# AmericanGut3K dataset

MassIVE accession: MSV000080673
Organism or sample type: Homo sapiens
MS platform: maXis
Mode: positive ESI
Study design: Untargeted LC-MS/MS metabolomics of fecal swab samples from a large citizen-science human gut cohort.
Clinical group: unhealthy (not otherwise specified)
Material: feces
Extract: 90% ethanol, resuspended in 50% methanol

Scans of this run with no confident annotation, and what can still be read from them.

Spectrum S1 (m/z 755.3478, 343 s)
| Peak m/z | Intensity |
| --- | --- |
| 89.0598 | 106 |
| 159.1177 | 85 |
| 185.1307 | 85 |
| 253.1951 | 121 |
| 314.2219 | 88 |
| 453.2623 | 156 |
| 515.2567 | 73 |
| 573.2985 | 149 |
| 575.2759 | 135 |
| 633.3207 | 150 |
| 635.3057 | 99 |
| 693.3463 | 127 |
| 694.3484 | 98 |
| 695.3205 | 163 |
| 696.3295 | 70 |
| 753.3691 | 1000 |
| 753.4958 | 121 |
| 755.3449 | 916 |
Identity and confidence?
Tentative composition C35H56NaO16+. This ion alone may not settle the call.

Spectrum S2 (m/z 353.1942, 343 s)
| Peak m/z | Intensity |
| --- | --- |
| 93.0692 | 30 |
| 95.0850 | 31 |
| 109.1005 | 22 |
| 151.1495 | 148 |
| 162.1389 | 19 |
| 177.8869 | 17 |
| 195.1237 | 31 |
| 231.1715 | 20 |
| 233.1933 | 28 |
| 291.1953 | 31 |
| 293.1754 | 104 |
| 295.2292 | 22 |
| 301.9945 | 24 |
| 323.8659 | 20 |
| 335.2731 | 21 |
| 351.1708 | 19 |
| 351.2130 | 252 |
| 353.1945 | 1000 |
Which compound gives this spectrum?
The ion is C17H30NaO6+. A better scan would help confirm this.

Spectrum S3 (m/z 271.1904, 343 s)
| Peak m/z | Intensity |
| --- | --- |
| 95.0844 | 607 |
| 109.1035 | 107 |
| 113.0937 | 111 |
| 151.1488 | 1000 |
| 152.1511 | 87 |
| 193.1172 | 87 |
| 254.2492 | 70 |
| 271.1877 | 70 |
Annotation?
The ion is C15H27O4+. A better scan would help confirm this.
Annotated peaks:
  151.1488 C11H19+ (loss of C4H8O4)
  271.1877 C15H27O4+ (precursor)
Possible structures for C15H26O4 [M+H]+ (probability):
  methyl 2-acetyloxy-1-hexylcyclopentane-1-carboxylate, CCCCCCC1(C(=O)OC)CCCC1OC(C)=O: 10%
  CC(=O)OCCC1C(C)(C)CCCC1(C)OC(C)=O: 6%
  COC(=O)CCC1(C)C(C(=O)OC)CCC(C)C1C: 4%
  none of these: 80%

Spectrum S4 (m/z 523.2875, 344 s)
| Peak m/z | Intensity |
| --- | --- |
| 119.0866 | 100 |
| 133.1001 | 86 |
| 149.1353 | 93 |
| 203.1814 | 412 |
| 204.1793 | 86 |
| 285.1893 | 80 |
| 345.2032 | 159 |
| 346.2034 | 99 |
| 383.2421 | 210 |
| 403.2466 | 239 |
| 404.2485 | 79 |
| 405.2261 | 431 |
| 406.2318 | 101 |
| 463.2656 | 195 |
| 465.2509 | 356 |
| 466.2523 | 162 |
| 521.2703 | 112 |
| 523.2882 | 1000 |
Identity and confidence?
Tentative composition C26H44NaO9+. A better scan would help confirm this.

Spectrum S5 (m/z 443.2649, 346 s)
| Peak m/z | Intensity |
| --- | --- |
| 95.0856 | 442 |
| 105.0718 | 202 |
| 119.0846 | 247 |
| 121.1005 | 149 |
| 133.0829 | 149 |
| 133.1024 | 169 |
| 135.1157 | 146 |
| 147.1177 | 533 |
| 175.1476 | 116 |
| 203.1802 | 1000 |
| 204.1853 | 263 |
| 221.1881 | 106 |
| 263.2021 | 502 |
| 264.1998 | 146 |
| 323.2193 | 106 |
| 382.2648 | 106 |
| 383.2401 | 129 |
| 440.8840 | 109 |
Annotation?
The ion is C23H39O8+. A better scan would help confirm this.
Annotated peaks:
  95.0856 C7H11+
  119.0846 C9H11+
  121.1005 C9H13+
  147.1177 C11H15+
  175.1476 C13H19+
  203.1802 C15H23+
Possible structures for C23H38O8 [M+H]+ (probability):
  Cochliobolin E, CC(=O)OCC1C2C(COC3OC(CO)C(O)C(O)C3O)=C(C)C1(C)CCC2C(C)C: 15%
  none of these: 85%

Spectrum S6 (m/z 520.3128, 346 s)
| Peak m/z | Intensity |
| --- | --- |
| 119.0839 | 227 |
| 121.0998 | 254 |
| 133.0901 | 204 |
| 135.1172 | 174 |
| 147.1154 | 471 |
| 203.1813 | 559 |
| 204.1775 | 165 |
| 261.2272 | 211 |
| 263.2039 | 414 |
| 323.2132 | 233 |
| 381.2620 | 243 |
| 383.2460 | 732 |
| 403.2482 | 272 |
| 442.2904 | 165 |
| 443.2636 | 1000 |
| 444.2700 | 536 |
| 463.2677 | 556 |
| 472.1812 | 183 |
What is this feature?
The ion is C25H46NO10+. A better scan would help confirm this.

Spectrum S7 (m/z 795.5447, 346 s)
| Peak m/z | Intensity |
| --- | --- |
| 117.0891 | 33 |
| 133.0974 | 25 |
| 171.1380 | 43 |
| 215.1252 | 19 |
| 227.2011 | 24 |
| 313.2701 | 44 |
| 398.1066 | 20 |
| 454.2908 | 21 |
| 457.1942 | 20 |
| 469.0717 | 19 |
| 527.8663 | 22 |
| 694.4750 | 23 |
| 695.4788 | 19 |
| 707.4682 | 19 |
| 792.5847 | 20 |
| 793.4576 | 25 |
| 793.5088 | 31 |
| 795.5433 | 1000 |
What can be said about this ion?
Tentative composition C39H80NaO14+. This ion alone may not settle the call.

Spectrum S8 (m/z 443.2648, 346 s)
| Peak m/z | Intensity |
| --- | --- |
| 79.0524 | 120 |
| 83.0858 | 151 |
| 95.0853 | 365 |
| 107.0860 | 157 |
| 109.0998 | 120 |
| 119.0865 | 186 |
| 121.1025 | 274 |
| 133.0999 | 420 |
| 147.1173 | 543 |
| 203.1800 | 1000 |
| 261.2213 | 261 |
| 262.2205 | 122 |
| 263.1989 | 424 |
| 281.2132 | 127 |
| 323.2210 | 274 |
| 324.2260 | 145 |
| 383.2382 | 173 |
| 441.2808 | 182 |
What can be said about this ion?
The ion is C23H39O8+. A better scan would help confirm this.
Annotated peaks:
  83.0858 C6H11+
  95.0853 C7H11+
  107.0860 C8H11+
  119.0865 C9H11+
  147.1173 C11H15+
  203.1800 C15H23+
  261.2213 C18H29O+ (loss of C5H10O7)
  323.2210 C19H31O4+ (loss of C4H8O4)
Possible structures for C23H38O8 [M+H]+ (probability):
  Cochliobolin E, CC(=O)OCC1C2C(COC3OC(CO)C(O)C(O)C3O)=C(C)C1(C)CCC2C(C)C: 15%
  none of these: 85%

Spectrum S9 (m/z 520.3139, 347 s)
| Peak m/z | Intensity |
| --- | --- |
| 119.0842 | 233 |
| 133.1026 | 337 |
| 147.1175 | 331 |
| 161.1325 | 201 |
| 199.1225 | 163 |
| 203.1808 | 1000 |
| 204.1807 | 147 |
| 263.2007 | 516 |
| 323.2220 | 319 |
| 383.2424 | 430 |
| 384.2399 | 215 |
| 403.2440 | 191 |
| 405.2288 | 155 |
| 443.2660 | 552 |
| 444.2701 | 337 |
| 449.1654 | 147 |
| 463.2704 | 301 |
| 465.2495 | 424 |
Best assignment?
By mass alone: 161.1325 C12H17+, 147.1175 C11H15+.

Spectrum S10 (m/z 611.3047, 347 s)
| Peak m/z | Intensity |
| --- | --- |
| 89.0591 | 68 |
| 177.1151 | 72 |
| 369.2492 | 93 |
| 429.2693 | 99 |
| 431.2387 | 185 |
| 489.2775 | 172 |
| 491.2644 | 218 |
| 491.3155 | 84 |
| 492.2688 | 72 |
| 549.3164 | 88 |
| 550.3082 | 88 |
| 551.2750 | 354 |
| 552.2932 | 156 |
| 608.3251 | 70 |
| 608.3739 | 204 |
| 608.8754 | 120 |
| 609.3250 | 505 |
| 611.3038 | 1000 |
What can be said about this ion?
Tentative composition C29H48NaO12+. A better scan would help confirm this.

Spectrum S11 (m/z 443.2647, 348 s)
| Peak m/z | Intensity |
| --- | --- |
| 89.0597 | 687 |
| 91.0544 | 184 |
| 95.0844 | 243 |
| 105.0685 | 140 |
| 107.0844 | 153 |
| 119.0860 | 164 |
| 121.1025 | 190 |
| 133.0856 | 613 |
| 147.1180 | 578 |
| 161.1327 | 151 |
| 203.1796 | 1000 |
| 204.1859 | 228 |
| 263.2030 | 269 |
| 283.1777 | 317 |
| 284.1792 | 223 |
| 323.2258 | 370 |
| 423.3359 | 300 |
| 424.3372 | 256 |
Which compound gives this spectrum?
Tentative composition C23H39O8+. A better scan would help confirm this.

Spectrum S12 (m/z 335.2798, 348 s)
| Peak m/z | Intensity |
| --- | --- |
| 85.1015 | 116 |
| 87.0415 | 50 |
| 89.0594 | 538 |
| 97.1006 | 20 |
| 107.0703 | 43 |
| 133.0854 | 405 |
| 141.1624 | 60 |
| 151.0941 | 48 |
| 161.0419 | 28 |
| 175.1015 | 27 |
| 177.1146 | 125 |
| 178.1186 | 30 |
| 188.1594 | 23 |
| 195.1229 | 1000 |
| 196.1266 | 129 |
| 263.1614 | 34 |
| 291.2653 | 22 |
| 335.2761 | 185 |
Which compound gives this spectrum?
Tentatively 2-[2-[2-(2-decoxyethoxy)ethoxy]ethoxy]ethanol, CCCCCCCCCCOCCOCCOCCOCCO or a related isomer (C18H38O5, [M+H]+). Likely class: Organooxygen compounds.
Annotated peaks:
  85.1015 C6H13+
  107.0703 C4H11O3+
  195.1229 C8H19O5+ (loss of C10H20)
  335.2761 C18H39O5+ (precursor)
Possible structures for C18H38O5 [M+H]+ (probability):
  2-[2-[2-(2-decoxyethoxy)ethoxy]ethoxy]ethanol, CCCCCCCCCCOCCOCCOCCOCCO: 55%
  2-[2-[2-[2-(3-methylnonoxy)ethoxy]ethoxy]ethoxy]ethanol, CCCCCCC(C)CCOCCOCCOCCOCCO: 6%
  2-[2-[2-[2-(2-methylnonoxy)ethoxy]ethoxy]ethoxy]ethanol, CCCCCCCC(C)COCCOCCOCCOCCO: 3%
  none of these: 36%

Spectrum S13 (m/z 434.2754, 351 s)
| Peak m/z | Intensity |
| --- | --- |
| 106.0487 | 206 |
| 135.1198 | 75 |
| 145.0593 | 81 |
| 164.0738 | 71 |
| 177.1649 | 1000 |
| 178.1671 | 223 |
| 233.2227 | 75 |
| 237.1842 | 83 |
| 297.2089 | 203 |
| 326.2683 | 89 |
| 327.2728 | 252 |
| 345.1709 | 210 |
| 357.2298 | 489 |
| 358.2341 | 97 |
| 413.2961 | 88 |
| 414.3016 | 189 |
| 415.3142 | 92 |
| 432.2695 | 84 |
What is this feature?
Tentative composition C21H40NO8+.

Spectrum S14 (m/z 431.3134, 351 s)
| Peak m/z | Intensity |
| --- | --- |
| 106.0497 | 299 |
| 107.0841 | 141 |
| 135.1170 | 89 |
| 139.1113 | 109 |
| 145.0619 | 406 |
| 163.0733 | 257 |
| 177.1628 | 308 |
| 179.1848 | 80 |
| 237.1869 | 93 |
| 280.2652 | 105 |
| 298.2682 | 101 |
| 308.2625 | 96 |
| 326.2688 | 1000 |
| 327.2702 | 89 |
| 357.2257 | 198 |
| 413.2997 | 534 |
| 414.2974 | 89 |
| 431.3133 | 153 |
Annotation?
Tentative composition C22H43N2O6+. A better scan would help confirm this.
Annotated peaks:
  106.0497 C3H8NO3+
  135.1170 C10H15+
  139.1113 C9H15O+
  326.2688 C19H36NO3+ (loss of C3H7NO3)
  413.2997 C22H41N2O5+ (loss of H2O)
  431.3133 C22H43N2O6+ (precursor)

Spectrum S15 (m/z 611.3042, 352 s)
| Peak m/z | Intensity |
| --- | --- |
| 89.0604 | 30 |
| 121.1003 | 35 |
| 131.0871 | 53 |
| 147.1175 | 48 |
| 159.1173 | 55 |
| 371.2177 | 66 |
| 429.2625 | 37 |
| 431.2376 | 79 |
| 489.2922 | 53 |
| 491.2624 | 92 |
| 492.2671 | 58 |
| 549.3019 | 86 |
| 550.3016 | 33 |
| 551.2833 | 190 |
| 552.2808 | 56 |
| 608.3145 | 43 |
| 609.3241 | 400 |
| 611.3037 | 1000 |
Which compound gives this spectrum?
Tentative composition C29H48NaO12+. A better scan would help confirm this.

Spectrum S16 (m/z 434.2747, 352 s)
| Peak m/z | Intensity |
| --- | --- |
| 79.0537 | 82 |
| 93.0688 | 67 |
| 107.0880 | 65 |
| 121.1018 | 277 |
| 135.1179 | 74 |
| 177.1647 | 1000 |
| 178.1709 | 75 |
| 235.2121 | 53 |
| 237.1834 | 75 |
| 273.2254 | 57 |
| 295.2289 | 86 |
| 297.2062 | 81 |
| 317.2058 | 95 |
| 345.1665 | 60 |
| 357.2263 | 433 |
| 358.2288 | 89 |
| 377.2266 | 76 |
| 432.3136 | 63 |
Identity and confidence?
The ion is C21H40NO8+. A better scan would help confirm this.
Annotated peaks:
  79.0537 C6H7+
  121.1018 C9H13+
  177.1647 C13H21+
  297.2062 C17H29O4+ (loss of C4H11NO4)
  357.2263 C19H33O6+ (loss of C2H7NO2)

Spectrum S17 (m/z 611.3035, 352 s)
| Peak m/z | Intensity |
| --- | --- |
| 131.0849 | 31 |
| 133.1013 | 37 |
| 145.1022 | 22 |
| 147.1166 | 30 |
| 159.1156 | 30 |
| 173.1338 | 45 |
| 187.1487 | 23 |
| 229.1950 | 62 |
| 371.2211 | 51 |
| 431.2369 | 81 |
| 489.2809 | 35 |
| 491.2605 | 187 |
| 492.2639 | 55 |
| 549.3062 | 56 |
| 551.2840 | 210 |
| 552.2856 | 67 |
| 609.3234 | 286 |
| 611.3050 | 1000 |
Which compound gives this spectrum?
Tentative composition C29H48NaO12+. A better scan would help confirm this.

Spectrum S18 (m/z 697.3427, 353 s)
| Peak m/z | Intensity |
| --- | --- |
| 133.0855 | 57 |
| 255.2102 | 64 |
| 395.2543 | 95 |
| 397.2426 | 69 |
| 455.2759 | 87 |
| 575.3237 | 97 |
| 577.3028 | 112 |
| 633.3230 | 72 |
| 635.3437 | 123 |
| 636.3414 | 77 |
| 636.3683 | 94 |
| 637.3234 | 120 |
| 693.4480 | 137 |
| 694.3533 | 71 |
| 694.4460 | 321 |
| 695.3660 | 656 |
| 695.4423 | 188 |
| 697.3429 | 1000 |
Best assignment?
Tentative composition C33H54NaO14+. A better scan would help confirm this.

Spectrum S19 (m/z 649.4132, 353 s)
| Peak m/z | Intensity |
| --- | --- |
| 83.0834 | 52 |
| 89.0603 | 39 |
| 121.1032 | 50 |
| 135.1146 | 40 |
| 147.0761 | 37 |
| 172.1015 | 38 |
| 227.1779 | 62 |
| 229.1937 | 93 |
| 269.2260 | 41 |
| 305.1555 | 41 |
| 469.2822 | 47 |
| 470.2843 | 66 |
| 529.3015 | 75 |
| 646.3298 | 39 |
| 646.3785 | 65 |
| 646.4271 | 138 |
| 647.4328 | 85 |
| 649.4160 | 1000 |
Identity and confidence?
By mass alone: 147.0761 C5H11N2O3+, 89.0603 C4H9O2+. Commonly read as 89.0603 (polyethylene glycol unit), though other structures fit.

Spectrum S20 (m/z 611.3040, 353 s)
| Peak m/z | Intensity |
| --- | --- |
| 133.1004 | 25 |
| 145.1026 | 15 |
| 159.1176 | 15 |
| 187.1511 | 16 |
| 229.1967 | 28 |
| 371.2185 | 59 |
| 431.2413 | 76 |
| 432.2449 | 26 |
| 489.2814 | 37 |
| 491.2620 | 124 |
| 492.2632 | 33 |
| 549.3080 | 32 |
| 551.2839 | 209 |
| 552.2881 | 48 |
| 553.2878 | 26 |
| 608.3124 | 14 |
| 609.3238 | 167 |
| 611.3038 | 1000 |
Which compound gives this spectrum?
Tentative composition C29H48NaO12+. A better scan would help confirm this.
Annotated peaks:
  159.1176 C12H15+
  371.2185 C21H32NaO4+
  431.2413 C23H36NaO6+ (loss of C6H12O6)
  489.2814 C26H42NaO7+ (loss of C3H6O5)
  491.2620 C25H40NaO8+ (loss of C4H8O4)
  551.2839 C27H44NaO10+ (loss of C2H4O2)
  611.3038 C29H48NaO12+ (precursor)

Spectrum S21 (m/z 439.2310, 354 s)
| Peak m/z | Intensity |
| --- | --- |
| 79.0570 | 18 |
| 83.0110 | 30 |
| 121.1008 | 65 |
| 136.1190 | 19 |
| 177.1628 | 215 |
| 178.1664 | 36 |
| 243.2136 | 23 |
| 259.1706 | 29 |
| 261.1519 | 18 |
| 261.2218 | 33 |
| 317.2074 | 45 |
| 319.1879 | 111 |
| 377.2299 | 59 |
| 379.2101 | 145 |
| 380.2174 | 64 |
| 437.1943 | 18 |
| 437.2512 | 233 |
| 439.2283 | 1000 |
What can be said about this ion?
Tentative composition C21H36NaO8+. A better scan would help confirm this.

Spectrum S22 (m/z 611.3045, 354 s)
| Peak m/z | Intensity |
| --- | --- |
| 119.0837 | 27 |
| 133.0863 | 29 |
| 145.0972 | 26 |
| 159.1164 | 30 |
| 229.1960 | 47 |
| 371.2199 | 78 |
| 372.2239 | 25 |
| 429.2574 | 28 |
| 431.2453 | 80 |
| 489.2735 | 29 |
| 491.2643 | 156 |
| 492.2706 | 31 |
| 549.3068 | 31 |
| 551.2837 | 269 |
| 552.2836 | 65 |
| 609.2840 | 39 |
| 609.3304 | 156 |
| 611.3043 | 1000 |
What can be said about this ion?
Tentative composition C29H48NaO12+. A better scan would help confirm this.
Annotated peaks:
  159.1164 C12H15+
  229.1960 C17H25+
  371.2199 C21H32NaO4+
  491.2643 C27H39O8+ (loss of C2H9NaO4)
  551.2837 C27H44NaO10+ (loss of C2H4O2)
  611.3043 C29H48NaO12+ (precursor)

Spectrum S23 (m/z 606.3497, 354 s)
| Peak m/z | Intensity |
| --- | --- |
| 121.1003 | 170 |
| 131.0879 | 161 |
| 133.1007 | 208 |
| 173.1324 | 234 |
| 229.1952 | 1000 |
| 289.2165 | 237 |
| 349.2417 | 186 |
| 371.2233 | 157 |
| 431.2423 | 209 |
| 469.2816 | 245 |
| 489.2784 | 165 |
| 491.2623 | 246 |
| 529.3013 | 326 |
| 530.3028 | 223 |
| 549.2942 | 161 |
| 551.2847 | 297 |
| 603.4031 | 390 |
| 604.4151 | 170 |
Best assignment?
Tentative composition C29H52NO12+. A better scan would help confirm this.
Annotated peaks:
  121.1003 C9H13+
  173.1324 C13H17+
  229.1952 C17H25+
  289.2165 C19H29O2+
  469.2816 C28H39NO5+•
  491.2623 C27H39O8+ (loss of C2H13NO4)
  529.3013 C27H45O10+ (loss of C2H7NO2)

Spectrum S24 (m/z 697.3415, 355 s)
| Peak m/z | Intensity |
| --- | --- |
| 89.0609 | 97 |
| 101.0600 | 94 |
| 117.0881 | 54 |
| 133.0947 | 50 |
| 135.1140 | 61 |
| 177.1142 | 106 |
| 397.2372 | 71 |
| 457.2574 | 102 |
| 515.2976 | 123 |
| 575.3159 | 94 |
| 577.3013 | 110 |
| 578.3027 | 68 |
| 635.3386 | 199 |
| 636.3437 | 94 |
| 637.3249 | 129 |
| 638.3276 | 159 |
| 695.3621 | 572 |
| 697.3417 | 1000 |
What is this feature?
Tentative composition C33H54NaO14+. A better scan would help confirm this.

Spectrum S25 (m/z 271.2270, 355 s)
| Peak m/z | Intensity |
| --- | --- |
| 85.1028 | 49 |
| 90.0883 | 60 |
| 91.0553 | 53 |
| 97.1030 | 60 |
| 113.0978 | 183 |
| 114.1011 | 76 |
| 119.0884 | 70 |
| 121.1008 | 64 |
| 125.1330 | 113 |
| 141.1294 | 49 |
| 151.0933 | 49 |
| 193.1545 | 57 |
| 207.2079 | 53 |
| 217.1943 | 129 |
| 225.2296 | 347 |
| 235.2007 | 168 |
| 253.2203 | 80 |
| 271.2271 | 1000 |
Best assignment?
C16H31O3+; most likely C16H30O3 as [M+H]+. No structure assigned.
